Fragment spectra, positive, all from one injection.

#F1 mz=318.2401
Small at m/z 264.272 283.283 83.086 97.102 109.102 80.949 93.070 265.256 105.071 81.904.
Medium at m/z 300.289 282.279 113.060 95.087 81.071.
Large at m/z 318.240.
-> Ion formula C18H33NNaO2+; adduct and structure open. Another ion of the same compound would help confirm this. Retention time: 278 s.
Peaks:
  81.071 C6H9+
  83.086 C6H11+
  93.070 C7H9+
  95.087 C7H11+
  97.102 C7H13+
  105.071 C8H9+
  109.102 C8H13+
  113.060 C6H9O2+
  318.240 C18H33NNaO2+ precursor

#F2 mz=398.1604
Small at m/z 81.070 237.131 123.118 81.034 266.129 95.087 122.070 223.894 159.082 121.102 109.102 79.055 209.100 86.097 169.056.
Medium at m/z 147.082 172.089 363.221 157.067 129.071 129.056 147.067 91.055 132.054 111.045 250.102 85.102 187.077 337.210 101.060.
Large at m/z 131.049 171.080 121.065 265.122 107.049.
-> Low-mass fragments fit 111.045 C6H7O2+, 101.060 C5H9O2+, 91.055 C7H7+, 85.102 C6H13+. No formula scored well. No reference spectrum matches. Retention time: 278 s.

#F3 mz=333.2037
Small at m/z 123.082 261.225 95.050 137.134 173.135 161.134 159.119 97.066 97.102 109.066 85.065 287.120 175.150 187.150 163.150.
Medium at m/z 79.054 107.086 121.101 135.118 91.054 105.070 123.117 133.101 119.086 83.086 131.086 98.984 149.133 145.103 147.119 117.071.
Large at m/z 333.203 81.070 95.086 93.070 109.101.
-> Ion formula probably C18H30NaO4+. Retention time: 279 s.
Peaks:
  79.054 C6H7+
  81.070 C6H9+
  83.086 C6H11+
  91.054 C7H7+
  93.070 C7H9+
  95.050 C6H7O+
  95.086 C7H11+
  97.102 C7H13+
  105.070 C8H9+
  107.086 C8H11+
  109.101 C8H13+
  119.086 C9H11+
  121.101 C9H13+
  123.117 C9H15+
  131.086 C10H11+
  133.101 C10H13+
  149.133 C11H17+
  333.203 C18H30NaO4+ precursor

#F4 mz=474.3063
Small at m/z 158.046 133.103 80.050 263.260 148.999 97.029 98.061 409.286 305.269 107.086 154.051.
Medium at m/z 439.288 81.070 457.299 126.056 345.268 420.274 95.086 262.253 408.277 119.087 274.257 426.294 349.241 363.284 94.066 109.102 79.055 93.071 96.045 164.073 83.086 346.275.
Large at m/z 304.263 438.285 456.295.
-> Ion formula probably C24H44NO8+. Retention time: 279 s.
Peaks:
  79.055 C6H7+
  81.070 C6H9+
  83.086 C6H11+
  93.071 C7H9+
  94.066 C6H8N+
  95.086 C7H11+
  96.045 C5H6NO+
  109.102 C8H13+
  262.253 C18H32N+
  304.263 C20H34NO+
  345.268 C22H35NO2+•
  346.275 C22H36NO2+
  408.277 C23H38NO5+ loss of CH6O3
  420.274 C24H38NO5+ loss of 3 H2O
  438.285 C24H40NO6+ loss of 2 H2O
  456.295 C24H42NO7+ loss of H2O

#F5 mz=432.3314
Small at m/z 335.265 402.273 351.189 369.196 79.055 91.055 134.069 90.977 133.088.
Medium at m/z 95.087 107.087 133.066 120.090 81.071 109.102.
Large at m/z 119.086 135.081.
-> Ion formula probably C23H46NO6+. This spectrum alone may not be enough to confirm it. Retention time: 279 s.
Peaks:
  81.071 C6H9+
  119.086 C9H11+
  135.081 C9H11O+

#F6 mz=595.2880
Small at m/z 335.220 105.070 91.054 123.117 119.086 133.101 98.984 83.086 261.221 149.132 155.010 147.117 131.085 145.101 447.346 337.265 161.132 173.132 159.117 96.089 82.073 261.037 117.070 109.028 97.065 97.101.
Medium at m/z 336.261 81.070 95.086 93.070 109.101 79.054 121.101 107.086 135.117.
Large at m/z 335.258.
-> Probably LPI 18:3, C27H47O12P, as [M+H]+. Retention time: 280 s.
Peaks:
  79.054 C6H7+
  81.070 C6H9+
  91.054 C7H7+
  93.070 C7H9+
  95.086 C7H11+
  105.070 C8H9+
  107.086 C8H11+
  109.101 C8H13+
  121.101 C9H13+
  123.117 C9H15+
  135.117 C10H15+
  335.258 C21H35O3+

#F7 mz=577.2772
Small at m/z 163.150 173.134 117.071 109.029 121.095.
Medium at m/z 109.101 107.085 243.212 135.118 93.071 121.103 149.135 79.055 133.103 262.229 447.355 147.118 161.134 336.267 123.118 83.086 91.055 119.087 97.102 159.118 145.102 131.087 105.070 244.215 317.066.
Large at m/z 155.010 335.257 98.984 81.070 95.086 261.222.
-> Ion formula probably C27H46O11P+. Retention time: 281 s.
Peaks:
  79.055 C6H7+
  81.070 C6H9+
  83.086 C6H11+
  91.055 C7H7+
  93.071 C7H9+
  95.086 C7H11+
  97.102 C7H13+
  98.984 H4O4P+
  105.070 C8H9+
  107.085 C8H11+
  109.029 C6H5O2+
  109.101 C8H13+
  155.010 C3H8O5P+
  243.212 C18H27+
  261.222 C18H29O+
  317.066 C16H13O7+
  335.257 C21H35O3+

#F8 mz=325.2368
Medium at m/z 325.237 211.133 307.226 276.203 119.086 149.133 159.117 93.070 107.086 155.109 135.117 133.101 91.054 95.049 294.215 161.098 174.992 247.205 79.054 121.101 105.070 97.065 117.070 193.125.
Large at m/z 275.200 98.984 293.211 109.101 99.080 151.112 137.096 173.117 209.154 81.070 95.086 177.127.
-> Tentatively the lipid FA 18:3;O2 methyl ester (C19H32O4, [M+H]+). Retention time: 281 s.
Peaks:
  79.054 C6H7+
  81.070 C6H9+
  91.054 C7H7+
  93.070 C7H9+
  95.049 C6H7O+
  95.086 C7H11+
  97.065 C6H9O+
  99.080 C6H11O+
  105.070 C8H9+
  107.086 C8H11+
  109.101 C8H13+
  117.070 C9H9+
  119.086 C9H11+
  121.101 C9H13+
  133.101 C10H13+
  135.117 C10H15+
  137.096 C9H13O+
  149.133 C11H17+
  151.112 C10H15O+
  159.117 C12H15+
  173.117 C9H17O3+
  177.127 C12H17O+
  209.154 C13H21O2+
  211.133 C12H19O3+
  247.205 C17H27O+ loss of C2H6O3
  275.200 C18H27O2+ loss of CH6O2
  293.211 C18H29O3+ loss of CH4O
  307.226 C19H31O3+ loss of H2O
  325.237 C19H33O4+ precursor

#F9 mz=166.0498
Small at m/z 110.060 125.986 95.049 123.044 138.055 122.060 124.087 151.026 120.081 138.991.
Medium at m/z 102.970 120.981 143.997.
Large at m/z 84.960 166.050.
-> Reads as calcium adduct ion (CaC2H12N3O3+). Retention time: 281 s.

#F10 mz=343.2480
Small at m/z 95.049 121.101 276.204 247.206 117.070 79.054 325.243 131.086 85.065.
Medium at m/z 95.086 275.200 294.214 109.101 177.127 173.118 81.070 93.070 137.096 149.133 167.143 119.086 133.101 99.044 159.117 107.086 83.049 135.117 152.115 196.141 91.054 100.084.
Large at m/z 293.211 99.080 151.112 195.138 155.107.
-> Tentatively the lipid FA 18:2;O3 methyl ester (C19H34O5, [M+H]+). Retention time: 282 s.
Peaks:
  79.054 C6H7+
  81.070 C6H9+
  83.049 C5H7O+
  91.054 C7H7+
  93.070 C7H9+
  95.049 C6H7O+
  95.086 C7H11+
  99.044 C5H7O2+
  99.080 C6H11O+
  107.086 C8H11+
  109.101 C8H13+
  117.070 C9H9+
  119.086 C9H11+
  121.101 C9H13+
  133.101 C10H13+
  135.117 C10H15+
  137.096 C9H13O+
  149.133 C11H17+
  151.112 C10H15O+
  155.107 C9H15O2+
  159.117 C12H15+
  167.143 C11H19O+
  173.118 C9H17O3+
  177.127 C12H17O+
  195.138 C12H19O2+
  247.206 C17H27O+ loss of C2H8O4
  275.200 C18H27O2+ loss of CH8O3
  293.211 C18H29O3+ loss of CH6O2

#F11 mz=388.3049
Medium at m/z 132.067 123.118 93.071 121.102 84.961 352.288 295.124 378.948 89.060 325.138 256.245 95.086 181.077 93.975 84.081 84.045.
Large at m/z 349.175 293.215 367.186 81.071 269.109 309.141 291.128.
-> Ion formula probably C21H42NO5+. This scan alone may not settle the call. Some main peaks are unassigned, so the spectrum may be mixed. Retention time: 282 s.

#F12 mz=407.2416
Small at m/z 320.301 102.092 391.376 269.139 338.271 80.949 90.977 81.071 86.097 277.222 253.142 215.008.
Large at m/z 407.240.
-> Low-mass fragments fit 102.092 C5H12NO+, 86.097 C5H12N+, 81.071 C6H9+. Possible markers: 86.097 (leucine or isoleucine immonium). No formula scored well. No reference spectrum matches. Retention time: 284 s.

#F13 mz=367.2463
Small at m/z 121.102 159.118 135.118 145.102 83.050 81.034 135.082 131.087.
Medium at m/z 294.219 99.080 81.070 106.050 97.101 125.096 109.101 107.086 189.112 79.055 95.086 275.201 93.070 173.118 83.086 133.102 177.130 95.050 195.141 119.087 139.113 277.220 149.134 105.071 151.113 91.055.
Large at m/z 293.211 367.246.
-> Ion formula probably C21H35O5+. Retention time: 285 s.
Peaks:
  79.055 C6H7+
  81.070 C6H9+
  83.086 C6H11+
  91.055 C7H7+
  93.070 C7H9+
  95.050 C6H7O+
  95.086 C7H11+
  97.101 C7H13+
  99.080 C6H11O+
  107.086 C8H11+
  109.101 C8H13+
  121.102 C9H13+
  125.096 C8H13O+
  173.118 C9H17O3+
  189.112 C9H17O4+
  275.201 C18H27O2+ loss of C3H8O3
  293.211 C18H29O3+ loss of C3H6O2
  294.219 C18H30O3+•
  367.246 C21H35O5+ precursor

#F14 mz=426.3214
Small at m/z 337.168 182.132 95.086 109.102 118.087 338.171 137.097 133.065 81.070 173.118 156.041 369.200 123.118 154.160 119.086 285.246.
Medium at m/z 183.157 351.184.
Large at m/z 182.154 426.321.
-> Candidate ion formulas, none certain: C24H44NO5+, score 0.62. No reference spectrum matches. Retention time: 286 s.

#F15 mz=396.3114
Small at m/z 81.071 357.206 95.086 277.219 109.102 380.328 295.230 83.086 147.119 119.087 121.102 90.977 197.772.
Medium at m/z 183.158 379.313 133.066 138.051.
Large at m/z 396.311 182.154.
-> Ion formula probably C23H42NO4+. Retention time: 286 s.
Peaks:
  182.154 C11H20NO+
  396.311 C23H42NO4+ precursor

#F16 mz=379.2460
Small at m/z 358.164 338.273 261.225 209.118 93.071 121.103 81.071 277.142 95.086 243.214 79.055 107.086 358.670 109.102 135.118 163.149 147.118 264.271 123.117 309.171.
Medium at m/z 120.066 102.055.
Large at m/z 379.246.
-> Ion formula C20H36NaO5+; adduct and structure open. Another ion of the same compound would help confirm this. Retention time: 288 s.

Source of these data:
Organism or sample type: Zea mays
MS platform: Q-Exactive
Preparation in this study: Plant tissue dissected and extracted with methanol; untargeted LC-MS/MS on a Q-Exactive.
Sample: extract: methanol; treatment: untreated control; material: corn plant tissue
Project: Corn-Bacillus Interaction V
